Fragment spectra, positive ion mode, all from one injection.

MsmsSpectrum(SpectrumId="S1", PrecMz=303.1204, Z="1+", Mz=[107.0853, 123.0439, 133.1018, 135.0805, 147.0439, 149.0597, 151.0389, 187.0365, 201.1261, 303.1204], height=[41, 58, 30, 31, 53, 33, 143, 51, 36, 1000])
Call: Assigned ions: 151.0389 C8H7O3+, 147.0439 C9H7O2+, 123.0439 C7H7O2+. C15H20NaO5+; most likely C15H20O5 as [M+Na]+. No structure assigned. (p = 0.76). Retention time: 233 s.

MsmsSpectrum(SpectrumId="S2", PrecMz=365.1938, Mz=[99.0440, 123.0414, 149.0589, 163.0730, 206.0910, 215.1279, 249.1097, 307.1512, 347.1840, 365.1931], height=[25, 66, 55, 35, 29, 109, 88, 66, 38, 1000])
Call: Mass differences fit H2O to 347.1840. Small ions: 99.0440 C5H7O2+. No formula scored well. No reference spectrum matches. Retention time: 226 s.

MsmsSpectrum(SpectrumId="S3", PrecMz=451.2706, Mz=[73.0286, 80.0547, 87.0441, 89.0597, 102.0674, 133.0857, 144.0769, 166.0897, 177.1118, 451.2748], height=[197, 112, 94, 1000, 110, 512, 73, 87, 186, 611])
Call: Small ions: 144.0769 C5H10N3O2+, 133.0857 C6H13O3+, 89.0597 C4H9O2+, 87.0441 C4H7O2+, 73.0286 C3H5O2+. No formula scored well. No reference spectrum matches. Retention time: 228 s.

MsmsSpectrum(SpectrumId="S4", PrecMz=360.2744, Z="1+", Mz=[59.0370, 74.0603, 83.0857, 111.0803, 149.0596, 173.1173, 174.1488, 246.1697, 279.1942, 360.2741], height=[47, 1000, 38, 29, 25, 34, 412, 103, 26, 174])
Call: Best ion formula, uncertain: C19H38NO5+. This scan alone may not settle the call. (p = 0.69). Retention time: 233 s.

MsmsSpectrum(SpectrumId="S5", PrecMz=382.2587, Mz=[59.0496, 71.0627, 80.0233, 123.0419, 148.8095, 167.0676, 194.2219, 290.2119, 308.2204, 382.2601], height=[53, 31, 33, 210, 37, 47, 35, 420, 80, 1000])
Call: Composition C21H36NO5+; not identified further. This scan alone may not settle the call. (p = 0.95). Retention time: 230 s.

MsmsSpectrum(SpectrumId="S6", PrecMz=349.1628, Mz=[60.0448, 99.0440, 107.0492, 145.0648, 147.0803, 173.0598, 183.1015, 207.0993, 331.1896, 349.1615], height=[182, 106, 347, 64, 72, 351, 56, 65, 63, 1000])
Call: Small ions: 107.0492 C7H7O+, 99.0440 C5H7O2+, 60.0448 C2H6NO+. No formula scored well. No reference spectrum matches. Retention time: 228 s.

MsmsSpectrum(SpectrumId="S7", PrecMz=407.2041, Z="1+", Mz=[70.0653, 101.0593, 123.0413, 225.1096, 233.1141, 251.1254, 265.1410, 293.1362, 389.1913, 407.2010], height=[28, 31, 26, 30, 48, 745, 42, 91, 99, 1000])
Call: No formula scored well. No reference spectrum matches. Retention time: 229 s.

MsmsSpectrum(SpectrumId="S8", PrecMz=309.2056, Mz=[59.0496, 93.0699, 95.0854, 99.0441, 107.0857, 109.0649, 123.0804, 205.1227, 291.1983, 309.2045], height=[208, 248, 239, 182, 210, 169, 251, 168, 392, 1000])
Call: Small ions: 123.0804 C8H11O+, 107.0857 C8H11+, 95.0854 C7H11+, 93.0699 C7H9+, 59.0496 C3H7O+. No formula scored well. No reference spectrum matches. Retention time: 229 s.

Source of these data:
Mass spectrometer: Q Exactive
Study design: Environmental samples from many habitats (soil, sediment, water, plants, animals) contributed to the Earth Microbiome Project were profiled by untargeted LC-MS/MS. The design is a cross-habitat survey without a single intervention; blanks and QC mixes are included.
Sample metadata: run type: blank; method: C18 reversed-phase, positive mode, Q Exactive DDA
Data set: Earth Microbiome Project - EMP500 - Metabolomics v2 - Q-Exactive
